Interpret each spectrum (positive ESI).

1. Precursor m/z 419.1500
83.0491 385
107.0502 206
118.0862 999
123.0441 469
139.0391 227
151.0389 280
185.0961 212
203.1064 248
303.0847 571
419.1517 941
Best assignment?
By mass alone: 118.0862 C5H12NO2+, 107.0502 C7H7O+. RT 1.4 min.

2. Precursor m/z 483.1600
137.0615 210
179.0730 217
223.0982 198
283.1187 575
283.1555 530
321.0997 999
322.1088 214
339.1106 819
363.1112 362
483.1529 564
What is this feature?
No confident match or formula. RT 1.4 min.

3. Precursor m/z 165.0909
84.9597 999
102.9701 250
109.1012 165 C8H13+ (loss of C2O2)
119.0855 182 C9H11+ (loss of CH2O2)
120.9808 121
123.0804 253
137.0962 513 C9H13O+ (loss of CO)
141.9785 147
147.0804 212 C10H11O+ (loss of H2O)
165.0908 242 C10H13O2+ precursor
Annotation?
Composition C10H13O2+; not identified further. Confidence 0.96. RT 1.4 min.

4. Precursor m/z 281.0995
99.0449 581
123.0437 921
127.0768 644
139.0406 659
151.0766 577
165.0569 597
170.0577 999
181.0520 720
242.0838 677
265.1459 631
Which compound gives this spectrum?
By mass alone: 99.0449 C5H7O2+. RT 1.3 min.

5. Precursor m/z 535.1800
123.0448 28 C7H7O2+
139.0407 104
181.0518 31
205.0496 67 C11H9O4+
253.7244 27
322.7672 27
326.2041 24
373.1255 359 C18H22NaO7+
374.1356 89
535.1785 999 C24H32NaO12+ precursor
Annotation?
Ion formula probably C24H32NaO12+. A better scan would help confirm this. Confidence 0.70. RT 1.4 min.

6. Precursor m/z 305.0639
123.0440 999 C7H7O2+
127.0390 83 C6H7O3+
135.0439 117 C8H7O2+
139.0390 504 C7H7O3+
151.0391 119 C8H7O3+
155.0338 899 C7H7O4+
156.0378 97
163.0388 410 C9H7O3+
263.9055 77
289.0703 206
Identity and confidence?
Ion formula probably C15H13O7+. A better scan would help confirm this. Confidence 0.51. RT 1.4 min.

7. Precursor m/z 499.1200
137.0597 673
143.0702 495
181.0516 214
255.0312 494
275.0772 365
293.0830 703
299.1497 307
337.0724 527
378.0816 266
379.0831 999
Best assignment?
Not annotated. RT 1.4 min.

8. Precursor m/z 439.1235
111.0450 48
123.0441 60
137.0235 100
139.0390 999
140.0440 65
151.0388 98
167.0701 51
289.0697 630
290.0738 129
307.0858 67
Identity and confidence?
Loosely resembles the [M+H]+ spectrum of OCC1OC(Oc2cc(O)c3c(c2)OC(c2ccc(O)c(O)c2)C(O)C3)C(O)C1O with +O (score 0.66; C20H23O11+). RT 1.4 min.

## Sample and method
Organism: Homo sapiens
Instrument: Q Exactive
Preparation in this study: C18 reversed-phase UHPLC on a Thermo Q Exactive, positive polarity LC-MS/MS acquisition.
Method: C18 RP-UHPLC, positive mode, Q Exactive
Material: feces
Project: ONR HumanStudy
